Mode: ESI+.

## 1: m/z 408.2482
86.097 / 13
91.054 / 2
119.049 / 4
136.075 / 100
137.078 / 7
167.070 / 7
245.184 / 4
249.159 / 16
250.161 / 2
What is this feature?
[M+H]+ of C21H33N3O5; a weak lead is Neurotensin 11-13, CCC(C)C(NC(=O)C(N)Cc1ccc(O)cc1)C(=O)NC(CC(C)C)C(=O)O or something close to it. (p = 0.52). Retention time: 3.5 min.
Possible structures for C21H33N3O5 [M+H]+ (probability): Tyr-Leu-Leu, CC(C)CC(NC(=O)C(CC(C)C)NC(=O)C(N)Cc1ccc(O)cc1)C(=O)O 0.19; Neurotensin 11-13, CCC(C)C(NC(=O)C(N)Cc1ccc(O)cc1)C(=O)NC(CC(C)C)C(=O)O 0.12; Tyr-Leu-Ile, CCC(C)C(NC(=O)C(CC(C)C)NC(=O)C(N)Cc1ccc(O)cc1)C(=O)O 0.05; other 0.64
Peaks: 86.097 C5H12N+; 119.049 C8H7O+; 136.075 C8H10NO+; 167.070 C9H11O3+; 245.184 C12H25N2O3+ (loss of C9H9NO2); 249.159 C14H21N2O2+ (loss of C7H13NO3)

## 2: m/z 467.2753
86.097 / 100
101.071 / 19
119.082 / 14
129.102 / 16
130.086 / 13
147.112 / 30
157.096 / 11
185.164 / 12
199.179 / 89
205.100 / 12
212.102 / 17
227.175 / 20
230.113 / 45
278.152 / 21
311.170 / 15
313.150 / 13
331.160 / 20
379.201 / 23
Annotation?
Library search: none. No formula scored well. Small ions: 147.112 C6H15N2O2+, 130.086 C6H12NO2+, 129.102 C6H13N2O+, 101.071 C4H9N2O+. Retention time: 2.9 min.

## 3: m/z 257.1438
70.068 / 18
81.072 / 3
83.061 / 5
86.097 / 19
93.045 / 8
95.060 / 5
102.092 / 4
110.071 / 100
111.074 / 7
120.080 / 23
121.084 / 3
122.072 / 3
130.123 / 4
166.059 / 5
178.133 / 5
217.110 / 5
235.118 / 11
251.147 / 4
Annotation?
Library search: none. No formula scored well. Small ions: 120.080 C8H10N+, 83.061 C4H7N2+. Retention time: 2.9 min.

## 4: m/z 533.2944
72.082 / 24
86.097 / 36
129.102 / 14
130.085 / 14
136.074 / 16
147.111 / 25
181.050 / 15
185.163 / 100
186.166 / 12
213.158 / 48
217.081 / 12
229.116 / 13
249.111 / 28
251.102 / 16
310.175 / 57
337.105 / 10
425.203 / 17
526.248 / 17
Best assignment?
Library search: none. No formula scored well. Small ions: 147.111 C6H15N2O2+, 129.102 C6H13N2O+, 86.097 C5H12N+. Retention time: 3.3 min.

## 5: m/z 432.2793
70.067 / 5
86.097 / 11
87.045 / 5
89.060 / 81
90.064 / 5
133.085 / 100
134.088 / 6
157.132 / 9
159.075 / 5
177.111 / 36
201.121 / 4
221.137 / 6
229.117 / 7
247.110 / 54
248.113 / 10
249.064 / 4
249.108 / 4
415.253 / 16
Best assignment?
Likely Nonaethylene glycol, OCCOCCOCCOCCOCCOCCOCCOCCOCCO (C18H38O10, [M+NH4]+). Class: Organooxygen compounds. (p = 0.75). Retention time: 3.0 min.
Possible structures for C18H38O10 [M+NH4]+ (probability): Nonaethylene glycol, OCCOCCOCCOCCOCCOCCOCCOCCOCCO 0.75; other 0.25
Peaks: 89.060 C4H9O2+ (*CCOCCO); 133.085 C6H13O3+ (*CCOCCOCCO); 177.111 C8H17O4+ (*CCOCCOCCOCCO); 221.137 C10H21O5+ (*CCOCCOCCOCCOCCO); 415.253 C18H39O10+ (loss of NH3)

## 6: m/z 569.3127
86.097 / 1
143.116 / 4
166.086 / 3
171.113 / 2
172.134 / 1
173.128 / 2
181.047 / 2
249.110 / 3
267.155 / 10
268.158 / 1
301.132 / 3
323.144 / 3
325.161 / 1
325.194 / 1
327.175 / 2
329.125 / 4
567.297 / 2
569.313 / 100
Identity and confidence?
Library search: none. No formula scored well. Retention time: 3.4 min.

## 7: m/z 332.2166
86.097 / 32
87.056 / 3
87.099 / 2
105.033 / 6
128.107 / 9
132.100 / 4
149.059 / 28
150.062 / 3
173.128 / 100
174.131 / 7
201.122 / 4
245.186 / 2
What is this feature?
[M+H]+ of C15H29N3O5; a weak lead is Ser-Ile-Leu, CCC(C)C(NC(=O)C(N)CO)C(=O)NC(CC(C)C)C(=O)O or something close to it. Class: Carboxylic acids and derivatives. (p = 0.51). Retention time: 3.1 min.
Possible structures for C15H29N3O5 [M+H]+ (probability): Ser-Ile-Ile, CCC(C)C(NC(=O)C(NC(=O)C(N)CO)C(C)CC)C(=O)O 0.16; Ser-Ile-Leu, CCC(C)C(NC(=O)C(N)CO)C(=O)NC(CC(C)C)C(=O)O 0.10; Ser-Leu-Leu, CC(C)CC(NC(=O)C(CC(C)C)NC(=O)C(N)CO)C(=O)O 0.04; Ser-Leu-Ile, CCC(C)C(NC(=O)C(CC(C)C)NC(=O)C(N)CO)C(=O)O 0.04; other 0.66
Peaks: 86.097 C5H12N+; 105.033 C7H5O+; 128.107 C7H14NO+; 149.059 C9H9O2+ (loss of C6H21N3O3); 173.128 C8H17N2O2+ (loss of C7H13NO3)

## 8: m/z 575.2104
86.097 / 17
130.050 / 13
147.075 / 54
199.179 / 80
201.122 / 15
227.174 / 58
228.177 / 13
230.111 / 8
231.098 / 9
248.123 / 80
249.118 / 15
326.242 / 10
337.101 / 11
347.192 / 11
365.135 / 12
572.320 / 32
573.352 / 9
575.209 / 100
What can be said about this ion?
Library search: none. No formula scored well. Small ions: 147.075 C5H11N2O3+, 130.050 C5H8NO3+, 86.097 C5H12N+. Retention time: 3.3 min.

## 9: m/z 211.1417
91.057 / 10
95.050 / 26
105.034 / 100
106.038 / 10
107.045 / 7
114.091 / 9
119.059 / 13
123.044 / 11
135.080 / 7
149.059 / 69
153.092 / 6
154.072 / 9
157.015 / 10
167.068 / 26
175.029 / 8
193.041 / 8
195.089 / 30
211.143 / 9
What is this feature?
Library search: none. No formula scored well. Retention time: 3.0 min.

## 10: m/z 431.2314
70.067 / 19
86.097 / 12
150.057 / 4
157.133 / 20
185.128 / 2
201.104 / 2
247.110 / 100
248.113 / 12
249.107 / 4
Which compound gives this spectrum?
[M+H]+ of C19H34N4O5S; a weak lead is CSCCC(NC(=O)C1CCCN1C(=O)C(CC(C)C)NC(=O)C(C)N)C(=O)O or something close to it. Class: Polypeptides. (p = 0.52). Retention time: 3.0 min.
Possible structures for C19H34N4O5S [M+H]+ (probability): CCC(C)C(NC(=O)C(C)N)C(=O)N1CCCC1C(=O)NC(CCSC)C(=O)O 0.26; CSCCC(NC(=O)C1CCCN1C(=O)C(CC(C)C)NC(=O)C(C)N)C(=O)O 0.16; other 0.58
Peaks: 86.097 C5H12N+; 157.133 C8H17N2O+; 247.110 C10H19N2O3S+ (loss of C9H16N2O2)

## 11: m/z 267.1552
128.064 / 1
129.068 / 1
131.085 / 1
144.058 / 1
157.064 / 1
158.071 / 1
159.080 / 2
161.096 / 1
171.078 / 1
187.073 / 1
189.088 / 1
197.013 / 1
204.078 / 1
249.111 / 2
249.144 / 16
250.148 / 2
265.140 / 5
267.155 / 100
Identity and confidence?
Likely formula C13H24O4 ([M+Na]+, ion C13H24NaO4+). (p = 0.82). Retention time: 3.3 min.
Possible structures for C13H24O4 [M+Na]+ (probability): Brassylic acid, O=C(O)CCCCCCCCCCCC(=O)O 0.27; other 0.73
Peaks: 131.085 C10H11+ (loss of C3H13NaO4); 161.096 C11H13O+ (loss of C2H11NaO3); 249.144 C13H22NaO3+ (loss of H2O); 267.155 C13H24NaO4+ precursor

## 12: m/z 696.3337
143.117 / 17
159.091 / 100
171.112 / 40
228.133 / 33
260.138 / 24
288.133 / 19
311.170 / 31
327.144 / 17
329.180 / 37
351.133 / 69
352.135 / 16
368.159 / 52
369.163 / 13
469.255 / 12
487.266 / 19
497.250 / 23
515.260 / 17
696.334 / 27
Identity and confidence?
[M+H]+ of C34H45N7O9; a weak lead is CC(NC(=O)C(N)C(C)C)C(=O)NCC(=O)NC(C(=O)NC(Cc1c[nH]c2ccccc12)C(=O)NC(Cc1ccc(O)cc1)C(=O)O)C(C)O or something close to it. Class: Polypeptides. (p = 0.52). Retention time: 3.3 min.
Possible structures for C34H45N7O9 [M+H]+ (probability): CC(NC(=O)C(N)C(C)C)C(=O)NCC(=O)NC(C(=O)NC(Cc1c[nH]c2ccccc12)C(=O)NC(Cc1ccc(O)cc1)C(=O)O)C(C)O 0.41; other 0.59
Peaks: 143.117 C7H15N2O+; 159.091 C10H11N2+; 171.112 C8H15N2O2+; 228.133 C10H18N3O3+; 260.138 C14H18N3O2+; 288.133 C15H18N3O3+; 696.334 C34H46N7O9+ precursor

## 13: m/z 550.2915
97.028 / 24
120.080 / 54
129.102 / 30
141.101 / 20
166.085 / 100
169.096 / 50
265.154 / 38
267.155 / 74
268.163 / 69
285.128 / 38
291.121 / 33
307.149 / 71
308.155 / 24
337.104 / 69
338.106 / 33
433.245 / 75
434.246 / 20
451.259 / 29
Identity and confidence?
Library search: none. No formula scored well. Small ions: 120.080 C8H10N+. Retention time: 3.5 min.

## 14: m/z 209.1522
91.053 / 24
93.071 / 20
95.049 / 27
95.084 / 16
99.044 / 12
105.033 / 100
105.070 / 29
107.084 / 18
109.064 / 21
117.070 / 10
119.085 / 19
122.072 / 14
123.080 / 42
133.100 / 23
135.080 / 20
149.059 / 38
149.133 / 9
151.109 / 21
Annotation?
Likely formula C13H20O2 ([M+H]+, ion C13H21O2+). (p = 0.74). Retention time: 3.4 min.
Possible structures for C13H20O2 [M+H]+ (probability): CC(=O)C=CC12OC1(C)CCCC2(C)C 0.08; hydroxy-beta-ionone, CC(=O)C=CC1=C(C)CC(O)CC1(C)C 0.04; other 0.88
Peaks: 91.053 C7H7+ (loss of C6H14O2); 95.049 C6H7O+ (loss of C7H14O); 99.044 C5H7O2+ (loss of C8H14); 105.033 C7H5O+ (loss of C6H16O); 105.070 C8H9+ (loss of C5H12O2); 109.064 C7H9O+ (loss of C6H12O); 119.085 C9H11+ (loss of C4H10O2); 122.072 C8H10O+•; 123.080 C8H11O+ (loss of C5H10O); 133.100 C10H13+ (loss of C3H8O2); 135.080 C9H11O+ (loss of C4H10O)

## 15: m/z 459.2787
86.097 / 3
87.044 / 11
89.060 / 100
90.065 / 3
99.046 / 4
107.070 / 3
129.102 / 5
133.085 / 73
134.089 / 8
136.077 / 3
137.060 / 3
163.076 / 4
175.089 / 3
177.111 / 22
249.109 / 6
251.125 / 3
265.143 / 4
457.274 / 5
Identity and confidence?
Likely decaethylene glycol, OCCOCCOCCOCCOCCOCCOCCOCCOCCOCCO (C20H42O11, [M+H]+). Class: Organooxygen compounds. (p = 0.88). Retention time: 3.1 min.
Possible structures for C20H42O11 [M+H]+ (probability): decaethylene glycol, OCCOCCOCCOCCOCCOCCOCCOCCOCCOCCO 0.88; other 0.12
Peaks: 87.044 C4H7O2+; 89.060 C4H9O2+ (*CCOCCO); 133.085 C6H13O3+ (*CCOCCOCCO); 163.076 C10H11O2+; 177.111 C8H17O4+ (*CCOCCOCCOCCO)

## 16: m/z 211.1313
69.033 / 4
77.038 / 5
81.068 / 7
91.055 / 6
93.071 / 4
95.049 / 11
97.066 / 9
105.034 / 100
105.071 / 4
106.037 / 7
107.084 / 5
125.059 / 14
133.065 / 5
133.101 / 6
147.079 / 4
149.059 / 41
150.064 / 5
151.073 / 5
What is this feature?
Likely formula C12H18O3 ([M+H]+, ion C12H19O3+). (p = 0.83). Retention time: 3.3 min.
Peaks: 69.033 C4H5O+ (loss of C8H14O2); 77.038 C6H5+ (loss of C6H14O3); 91.055 C7H7+ (loss of C5H12O3); 95.049 C6H7O+ (loss of C6H12O2); 105.034 C7H5O+ (loss of C5H14O2); 107.084 C8H11+ (loss of C4H8O3); 125.059 C7H9O2+ (loss of C5H10O); 133.101 C10H13+ (loss of C2H6O3); 149.059 C9H9O2+ (loss of C3H10O)

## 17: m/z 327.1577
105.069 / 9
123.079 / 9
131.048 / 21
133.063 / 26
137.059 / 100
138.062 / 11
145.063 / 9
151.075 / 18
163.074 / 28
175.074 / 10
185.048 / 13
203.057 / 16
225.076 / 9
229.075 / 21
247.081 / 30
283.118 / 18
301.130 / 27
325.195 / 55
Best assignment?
The ion is C20H23O4+. Some main peaks are unassigned, so the spectrum may be mixed. Retention time: 3.4 min.

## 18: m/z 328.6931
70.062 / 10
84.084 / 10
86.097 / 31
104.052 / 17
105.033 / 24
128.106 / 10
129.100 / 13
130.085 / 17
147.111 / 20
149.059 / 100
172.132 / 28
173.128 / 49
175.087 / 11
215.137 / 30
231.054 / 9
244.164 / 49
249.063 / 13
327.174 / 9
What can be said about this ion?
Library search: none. No formula scored well. Small ions: 86.097 C5H12N+. Retention time: 3.0 min.

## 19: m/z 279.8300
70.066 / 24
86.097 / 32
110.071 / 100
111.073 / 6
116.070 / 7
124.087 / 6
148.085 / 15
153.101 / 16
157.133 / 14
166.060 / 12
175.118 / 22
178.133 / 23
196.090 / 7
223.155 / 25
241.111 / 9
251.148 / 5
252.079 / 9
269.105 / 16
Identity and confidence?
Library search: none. No formula scored well. Retention time: 2.9 min.

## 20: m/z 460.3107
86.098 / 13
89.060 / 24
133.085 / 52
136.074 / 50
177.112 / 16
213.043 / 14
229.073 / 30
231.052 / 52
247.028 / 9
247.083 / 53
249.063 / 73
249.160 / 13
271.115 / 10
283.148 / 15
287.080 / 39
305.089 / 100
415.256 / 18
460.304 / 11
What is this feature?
Ion formula probably C20H46NO10+. This scan alone may not settle the call. Retention time: 3.0 min.

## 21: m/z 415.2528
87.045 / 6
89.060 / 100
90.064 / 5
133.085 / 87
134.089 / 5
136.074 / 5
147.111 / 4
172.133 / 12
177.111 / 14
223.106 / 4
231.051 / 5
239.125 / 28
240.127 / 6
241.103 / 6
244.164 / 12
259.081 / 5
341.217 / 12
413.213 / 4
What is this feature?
Likely Nonaethylene glycol, OCCOCCOCCOCCOCCOCCOCCOCCOCCO (C18H38O10, [M+H]+). Class: Organooxygen compounds. (p = 0.80). Retention time: 3.0 min.
Possible structures for C18H38O10 [M+H]+ (probability): Nonaethylene glycol, OCCOCCOCCOCCOCCOCCOCCOCCOCCO 0.80; other 0.20
Peaks: 89.060 C4H9O2+ (*CCOCCO); 133.085 C6H13O3+ (*CCOCCOCCO); 177.111 C8H17O4+ (*CCOCCOCCOCCO); 341.217 C15H33O8+ (*COCCOCCOCCOCCOCCOCCOCCO)

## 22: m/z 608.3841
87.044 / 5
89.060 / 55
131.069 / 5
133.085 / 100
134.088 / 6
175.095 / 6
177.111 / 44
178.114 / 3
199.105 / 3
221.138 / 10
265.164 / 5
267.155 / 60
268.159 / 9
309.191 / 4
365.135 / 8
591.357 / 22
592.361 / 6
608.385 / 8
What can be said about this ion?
Likely HO-PEG13-OH, OCCOCCOCCOCCOCCOCCOCCOCCOCCOCCOCCOCCOCCO (C26H54O14, [M+NH4]+). Class: Organooxygen compounds. (p = 0.72). Retention time: 3.4 min.
Possible structures for C26H54O14 [M+NH4]+ (probability): HO-PEG13-OH, OCCOCCOCCOCCOCCOCCOCCOCCOCCOCCOCCOCCOCCO 0.72; other 0.28
Peaks: 87.044 C4H7O2+; 89.060 C4H9O2+ (*CCOCCO); 131.069 C6H11O3+; 133.085 C6H13O3+ (*CCOCCOCCO); 175.095 C8H15O4+; 177.111 C8H17O4+ (*CCOCCOCCOCCO); 221.138 C10H21O5+ (*CCOCCOCCOCCOCCO); 265.164 C12H25O6+ (*CCOCCOCCOCCOCCOCCO); 309.191 C14H29O7+ (*CCOCCOCCOCCOCCOCCOCCO); 591.357 C26H55O14+ (loss of NH3); 608.385 C26H58NO14+ precursor

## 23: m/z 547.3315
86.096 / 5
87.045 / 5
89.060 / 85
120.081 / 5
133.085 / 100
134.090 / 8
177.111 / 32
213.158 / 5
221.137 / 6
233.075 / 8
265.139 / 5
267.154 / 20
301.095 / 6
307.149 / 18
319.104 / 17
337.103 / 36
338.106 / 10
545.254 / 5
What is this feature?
Likely dodecaethylene glycol, OCCOCCOCCOCCOCCOCCOCCOCCOCCOCCOCCOCCO (C24H50O13, [M+H]+). Class: Organooxygen compounds. This scan alone may not settle the call. (p = 0.71). Retention time: 3.3 min.
Possible structures for C24H50O13 [M+H]+ (probability): dodecaethylene glycol, OCCOCCOCCOCCOCCOCCOCCOCCOCCOCCOCCOCCO 0.71; other 0.29
Peaks: 89.060 C4H9O2+ (*CCOCCO); 133.085 C6H13O3+ (*CCOCCOCCO); 177.111 C8H17O4+ (*CCOCCOCCOCCO); 221.137 C10H21O5+ (*CCOCCOCCOCCOCCO)

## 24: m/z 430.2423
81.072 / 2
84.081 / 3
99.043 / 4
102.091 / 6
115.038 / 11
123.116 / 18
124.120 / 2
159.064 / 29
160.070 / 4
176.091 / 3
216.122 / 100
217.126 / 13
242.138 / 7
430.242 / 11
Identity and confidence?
Likely COC(=O)CCC(=O)OCCN1C(C)(C)CC(OC(=O)CCC(=O)OC)CC1(C)C (C21H35NO8, [M+H]+). Class: Carboxylic acids and derivatives. (p = 0.78). Retention time: 3.4 min.
Possible structures for C21H35NO8 [M+H]+ (probability): COC(=O)CCC(=O)OCCN1C(C)(C)CC(OC(=O)CCC(=O)OC)CC1(C)C 0.78; other 0.22
Peaks: 99.043 C5H7O2+; 102.091 C5H12NO+; 115.038 C5H7O3+ (*C(=O)CCC(=O)OC); 123.116 C9H15+; 159.064 C7H11O4+ (*CCOC(=O)CCC(=O)OC); 216.122 C10H18NO4+; 242.138 C12H20NO4+ (loss of C9H16O4); 430.242 C21H36NO8+ precursor

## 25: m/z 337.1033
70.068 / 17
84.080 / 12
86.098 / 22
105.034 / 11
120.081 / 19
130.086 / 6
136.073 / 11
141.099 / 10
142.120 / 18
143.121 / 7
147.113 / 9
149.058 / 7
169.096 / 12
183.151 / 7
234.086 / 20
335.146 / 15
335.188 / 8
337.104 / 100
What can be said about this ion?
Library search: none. No formula scored well. Small ions: 120.081 C8H10N+, 84.080 C5H10N+. Retention time: 3.2 min.

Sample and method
Sample origin: Homo sapiens
Mass spectrometer: maXis
Preparation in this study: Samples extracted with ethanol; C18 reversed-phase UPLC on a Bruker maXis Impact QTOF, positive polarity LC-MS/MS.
Method: C18 RP-UPLC maXis Impact positive mode
Clinical group: healthy late preterm infant
Material: oral cavity swab
Keywords: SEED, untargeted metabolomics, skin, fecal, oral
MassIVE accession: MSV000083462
